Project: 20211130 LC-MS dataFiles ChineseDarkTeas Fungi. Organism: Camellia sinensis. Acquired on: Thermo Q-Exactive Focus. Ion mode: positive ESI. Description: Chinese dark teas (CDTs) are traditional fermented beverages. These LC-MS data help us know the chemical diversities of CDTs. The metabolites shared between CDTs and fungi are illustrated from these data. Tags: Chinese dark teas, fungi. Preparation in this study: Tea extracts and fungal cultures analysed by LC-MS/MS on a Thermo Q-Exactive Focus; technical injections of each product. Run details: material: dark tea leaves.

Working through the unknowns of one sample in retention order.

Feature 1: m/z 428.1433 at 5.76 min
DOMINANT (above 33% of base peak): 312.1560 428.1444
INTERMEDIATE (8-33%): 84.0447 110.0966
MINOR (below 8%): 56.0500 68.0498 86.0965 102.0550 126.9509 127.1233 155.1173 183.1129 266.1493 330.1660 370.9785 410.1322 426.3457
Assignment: Candidate ion formulas, none certain: C19H23N3NaO7+ (score 0.68, explains 78%). Top candidate: [M+Na]+ of C19H23N3O7. Under C19H23N3NaO7+: peaks explained: 410.1322 C19H21N3NaO6+, 183.1129 C9H15N2O2+, 155.1173 C8H15N2O+, 127.1233 C7H15N2+, 110.0966 C7H12N+, 102.0550 C4H8NO2+, 86.0965 C5H12N+, 84.0447 C4H6NO+, 68.0498 C4H6N+, 56.0500 C3H6N+. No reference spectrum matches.

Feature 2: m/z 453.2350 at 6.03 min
DOMINANT (above 33% of base peak): 84.0810 [C5H10N+] 338.1717 [C16H24N3O5+] 453.2353 [C21H33N4O7+ precursor]
INTERMEDIATE (8-33%): 70.0654 [C4H8N+] 153.1390 [C9H17N2+] 181.1341 [C10H17N2O+] 209.1288 [C11H17N2O2+]
MINOR (below 8%): 55.0547 68.0498 72.0810 [C4H10N+] 96.0445 114.0551 116.0707 [C5H10NO2+] 128.0709 [C6H10NO2+] 257.1128 [C11H17N2O5+]
Assignment: C21H33N4O7+; most likely C21H32N4O7 as [M+H]+. No structure assigned. Likely class: Polypeptides.

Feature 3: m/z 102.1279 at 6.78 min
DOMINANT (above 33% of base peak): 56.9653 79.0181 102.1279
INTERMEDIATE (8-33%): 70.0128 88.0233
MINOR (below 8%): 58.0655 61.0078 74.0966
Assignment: Best ion formula, uncertain: C6H16N+. This spectrum alone may not be enough to confirm it. Much of the strong signal is not assigned to this ion.

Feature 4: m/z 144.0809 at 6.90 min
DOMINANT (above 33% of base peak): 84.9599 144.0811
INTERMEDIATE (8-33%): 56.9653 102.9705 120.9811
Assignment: Best ion formula, uncertain: C10H10N+. Much of the strong signal is not assigned to this ion.

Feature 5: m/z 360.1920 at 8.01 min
DOMINANT (above 33% of base peak): 70.0654 [C4H8N+] 360.1924 [C19H26N3O4+ precursor]
INTERMEDIATE (8-33%): 263.1392 [C14H19N2O3+ loss of C5H7NO]
MINOR (below 8%): 98.0603
Assignment: Tentatively Pro-Pro-Phe, O=C(O)C(Cc1ccccc1)NC(=O)C1CCCN1C(=O)C1CCCN1 or a related isomer (C19H25N3O4, [M+H]+).
Possible structures for C19H25N3O4 [M+H]+ (probability): Pro-Pro-Phe, O=C(O)C(Cc1ccccc1)NC(=O)C1CCCN1C(=O)C1CCCN1 0.69 | none of these 0.31

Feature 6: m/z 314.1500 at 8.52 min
DOMINANT (above 33% of base peak): 70.0654 [C4H8N+] 314.1502 [C17H20N3O3+ precursor]
INTERMEDIATE (8-33%): 144.0810 [C10H10N+] 217.0976 [C12H13N2O2+ loss of C5H7NO]
MINOR (below 8%): 158.0968 161.2104 270.1602
Assignment: Likely O=C(O)C1Cc2c([nH]c3ccccc23)CN1C(=O)C1CCCN1 or a close isomer (C17H19N3O3, [M+H]+).
Possible structures for C17H19N3O3 [M+H]+ (probability): O=C(O)C1Cc2c([nH]c3ccccc23)CN1C(=O)C1CCCN1 0.71 | none of these 0.29

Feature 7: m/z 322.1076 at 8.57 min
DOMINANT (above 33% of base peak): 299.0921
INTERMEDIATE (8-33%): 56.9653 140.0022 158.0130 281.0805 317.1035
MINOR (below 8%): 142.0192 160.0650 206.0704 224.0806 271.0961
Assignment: Likely metal adduct ion.

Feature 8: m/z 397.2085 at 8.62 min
DOMINANT (above 33% of base peak): 70.0654 [C4H8N+] 351.2034 [C17H27N4O4+ loss of CH2O2]
INTERMEDIATE (8-33%): 84.0446 [C4H6NO+] 229.1549 [C11H21N2O3+] 266.1144 [C12H16N3O4+] 397.2091 [C18H29N4O6+ precursor]
MINOR (below 8%): 183.1500 [C10H19N2O+] 379.1987 [C18H27N4O5+ loss of H2O]
Assignment: C18H29N4O6+; most likely C18H28N4O6 as [M+H]+. No structure assigned. Likely class: Polypeptides.
Possible structures for C18H28N4O6 [M+H]+ (probability): CCC(C)C(NC(=O)C1CCCN1C(=O)CNC(=O)C1CCC(=O)N1)C(=O)O (in silico) 0.11 | CC(C)CC(NC(=O)C1CCCN1C(=O)CNC(=O)C1CCC(=O)N1)C(=O)O (in silico) 0.03 | none of these 0.86

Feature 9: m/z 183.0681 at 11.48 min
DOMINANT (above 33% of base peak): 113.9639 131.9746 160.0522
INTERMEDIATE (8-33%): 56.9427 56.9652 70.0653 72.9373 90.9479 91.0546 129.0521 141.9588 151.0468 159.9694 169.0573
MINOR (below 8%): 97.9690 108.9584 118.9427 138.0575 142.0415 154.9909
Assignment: By mass alone: 91.0546 C7H7+, 70.0653 C4H8N+. No formula scored well. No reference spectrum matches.

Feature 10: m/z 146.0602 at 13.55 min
DOMINANT (above 33% of base peak): 118.0654 [C8H8N+ loss of CO] 146.0603 [C9H8NO+ precursor]
INTERMEDIATE (8-33%): 91.0545 [C7H7+ loss of C2HNO] 122.0195 123.0232
MINOR (below 8%): 78.9973 97.0079 99.0036 104.9082 117.0577 123.0161
Assignment: Best ion formula, uncertain: C9H8NO+. This spectrum alone may not be enough to confirm it.

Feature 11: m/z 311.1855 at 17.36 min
DOMINANT (above 33% of base peak): 237.1124 [C13H17O4+ loss of C4H10O] 255.1224 [C13H19O5+ loss of C4H8] 293.1752 [C17H25O4+ loss of H2O] 311.1848 [C17H27O5+ precursor]
INTERMEDIATE (8-33%): 55.0184 [C3H3O+] 57.0704 [C4H9+] 111.0442 [C6H7O2+] 209.1173 [C12H17O3+]
MINOR (below 8%): 64.0372 67.8859 87.1156 141.8364 167.1080 [C10H15O2+] 265.1795 [C16H25O3+ loss of CH2O2] 266.1127 270.7313
Assignment: C17H27O5+; most likely C17H26O5 as [M+H]+. No structure assigned.

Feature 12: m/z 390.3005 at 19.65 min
DOMINANT (above 33% of base peak): 120.0810 [C8H10N+] 166.0867 [C9H12NO2+]
INTERMEDIATE (8-33%): 390.3015 [C24H40NO3+ precursor]
MINOR (below 8%): 50.9597 57.0701 [C4H9+] 93.0702 [C7H9+] 132.0182 184.9564 232.7493 261.8628 331.1930
Assignment: Likely Phe-C15:0, CCCCCCCCCCCCCCC(=O)NC(Cc1ccccc1)C(=O)O or a close isomer (C24H39NO3, [M+H]+). Likely class: Carboxylic acids and derivatives.
Possible structures for C24H39NO3 [M+H]+ (probability): Phe-C15:0, CCCCCCCCCCCCCCC(=O)NC(Cc1ccccc1)C(=O)O 0.70 | none of these 0.30

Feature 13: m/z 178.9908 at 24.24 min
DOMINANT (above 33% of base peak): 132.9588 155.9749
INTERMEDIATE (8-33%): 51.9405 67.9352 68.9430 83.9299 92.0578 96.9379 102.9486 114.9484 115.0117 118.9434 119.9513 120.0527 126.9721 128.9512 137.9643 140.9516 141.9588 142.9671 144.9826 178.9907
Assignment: Likely inorganic or metal-containing ion.
